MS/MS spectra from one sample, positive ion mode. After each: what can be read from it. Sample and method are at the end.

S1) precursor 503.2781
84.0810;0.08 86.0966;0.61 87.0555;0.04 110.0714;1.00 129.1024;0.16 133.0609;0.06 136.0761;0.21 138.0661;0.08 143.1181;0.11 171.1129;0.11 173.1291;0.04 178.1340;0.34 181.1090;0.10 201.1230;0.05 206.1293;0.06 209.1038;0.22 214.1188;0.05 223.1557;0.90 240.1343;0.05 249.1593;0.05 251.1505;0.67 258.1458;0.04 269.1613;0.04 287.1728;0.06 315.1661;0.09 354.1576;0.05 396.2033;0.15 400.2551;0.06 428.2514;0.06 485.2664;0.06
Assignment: Small ions: 143.1181 C7H15N2O+, 138.0661 C6H8N3O+, 136.0761 C8H10NO+, 129.1024 C6H13N2O+, 110.0714 C5H8N3+, 86.0966 C5H12N+, 84.0810 C5H10N+. Commonly read as 136.0761 (tyrosine immonium), 110.0714 (histidine immonium), though other structures fit. Retention 0.9 min.

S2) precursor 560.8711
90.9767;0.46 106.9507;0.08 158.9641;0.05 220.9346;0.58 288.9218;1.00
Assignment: Reads as inorganic or metal-containing ion. (p = 0.80). Retention 0.9 min.

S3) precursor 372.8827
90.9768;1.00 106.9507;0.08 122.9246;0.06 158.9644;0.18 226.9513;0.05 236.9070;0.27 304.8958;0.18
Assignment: Reads as inorganic or metal-containing ion. (p = 0.80). Retention 0.9 min.

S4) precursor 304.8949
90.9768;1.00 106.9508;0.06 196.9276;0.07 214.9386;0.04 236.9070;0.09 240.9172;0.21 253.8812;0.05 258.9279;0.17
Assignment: Reads as inorganic or metal-containing ion. (p = 0.80). Retention 0.9 min.

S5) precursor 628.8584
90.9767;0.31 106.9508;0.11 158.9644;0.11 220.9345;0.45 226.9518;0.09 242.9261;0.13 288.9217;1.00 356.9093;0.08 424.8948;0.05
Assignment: Reads as inorganic or metal-containing ion. (p = 0.80). Retention 0.9 min.

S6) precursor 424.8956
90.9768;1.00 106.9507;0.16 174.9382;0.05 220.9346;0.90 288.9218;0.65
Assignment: Reads as inorganic or metal-containing ion. (p = 0.80). Retention 0.8 min.

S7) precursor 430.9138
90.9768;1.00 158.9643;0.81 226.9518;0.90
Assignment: Reads as salt cluster ion (C6H6O12Na7+). (p = 0.84). Retention 0.9 min.

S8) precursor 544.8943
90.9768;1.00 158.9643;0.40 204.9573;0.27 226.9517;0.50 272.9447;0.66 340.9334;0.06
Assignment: Reads as inorganic or metal-containing ion. (p = 0.80). Retention 0.9 min.

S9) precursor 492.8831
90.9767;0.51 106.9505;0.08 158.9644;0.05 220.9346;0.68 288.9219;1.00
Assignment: Reads as inorganic or metal-containing ion. (p = 0.80). Retention 0.9 min.

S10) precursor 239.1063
84.0810;0.01 [C5H10N+ (loss of C3H9NO4S)] 86.0966;0.01 [C5H12N+ (loss of C3H7NO4S)] 88.0758;0.03 [C4H10NO+ (loss of C4H9NO3S)] 89.0599;0.01 [C4H9O2+ (loss of C4H10N2O2S)] 100.0757;0.01 [C5H10NO+ (loss of C3H9NO3S)] 112.0995;0.02 120.0810;0.01 [C8H10N+ (loss of H9NO4S)] 124.0757;0.01 [C7H10NO+ (loss of CH9NO3S)] 128.0947;0.01 131.1180;0.14 [C6H15N2O+ (loss of C2H4O3S)] 133.0860;0.01 [C6H13O3+ (loss of C2H6N2OS)] 136.0760;0.01 [C8H10NO+ (loss of H9NO3S)] 143.1180;0.01 [C7H15N2O+ (loss of CH4O3S)] 152.0374;0.02 [C4H10NO3S+ (loss of C4H9NO)] 155.0819;0.02 [C7H11N2O2+ (loss of CH8O2S)] 178.1228;0.02 194.1172;0.03 210.1243;0.01 221.0952;0.01 [C8H17N2O3S+ (loss of H2O)] 221.1288;0.04 237.0898;0.01 239.1064;1.00 [C8H19N2O4S+ (precursor)]
Assignment: Likely 4-(2-Hydroxyethyl)-1-piperazineethanesulfonic acid, O=S(=O)(O)CCN1CCN(CCO)CC1 (C8H18N2O4S, [M+H]+). Likely class: Diazinanes. (p = 0.78). Retention 0.9 min.
Ranked candidates for C8H18N2O4S [M+H]+: 4-(2-Hydroxyethyl)-1-piperazineethanesulfonic acid, O=S(=O)(O)CCN1CCN(CCO)CC1 0.78; 1-[4-(2-hydroxyethyl)piperazin-1-yl]ethanesulfonic acid, CC(N1CCN(CCO)CC1)S(=O)(=O)O 0.03; something else 0.19

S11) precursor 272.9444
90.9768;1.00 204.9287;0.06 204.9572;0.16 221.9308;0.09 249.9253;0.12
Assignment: Reads as inorganic or metal-containing ion. (p = 0.80). Retention 0.8 min.

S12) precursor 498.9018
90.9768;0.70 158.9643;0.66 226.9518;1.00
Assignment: Reads as salt cluster ion (C7H3O10F6Na6+). (p = 0.96). Retention 0.9 min.

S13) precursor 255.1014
113.9640;0.04 [C3NO2S+ (loss of C5H19NO3)] 127.1235;0.04 [C7H15N2+ (loss of CH4O5S)] 128.0946;0.08 147.1129;0.81 [C6H15N2O2+ (loss of C2H4O3S)] 157.1337;0.37 [C8H17N2O+ (loss of H2O4S)] 207.0800;0.25 [C7H15N2O3S+ (loss of CH4O2)] 213.9229;0.12 237.0905;0.06 [C8H17N2O4S+ (loss of H2O)] 255.1012;1.00 [C8H19N2O5S+ (precursor)]
Assignment: Ion C8H19N2O5S+, likely [M+H]+ of C8H18N2O5S; structure open. (p = 0.85). Retention 0.3 min.
Ranked candidates for C8H18N2O5S [M+H]+: O=S(=O)(O)CC[N+]1([O-])CCN(CCO)CC1 (in silico) 0.21; something else 0.79

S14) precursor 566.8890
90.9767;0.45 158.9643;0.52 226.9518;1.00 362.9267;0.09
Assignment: Reads as inorganic or metal-containing ion. (p = 0.80). Retention 0.9 min.

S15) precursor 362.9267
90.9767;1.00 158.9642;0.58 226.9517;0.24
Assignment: Reads as inorganic or metal-containing ion. (p = 0.80). Retention 0.9 min.

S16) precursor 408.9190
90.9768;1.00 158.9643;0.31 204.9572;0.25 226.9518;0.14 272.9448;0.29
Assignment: Reads as inorganic or metal-containing ion. (p = 0.80). Retention 0.9 min.

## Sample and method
Source: Escherichia coli
Instrument: Q Exactive
This injection: method: chelomics; material: culture extract; treatment: domoic acid; strain: Nissle
Study: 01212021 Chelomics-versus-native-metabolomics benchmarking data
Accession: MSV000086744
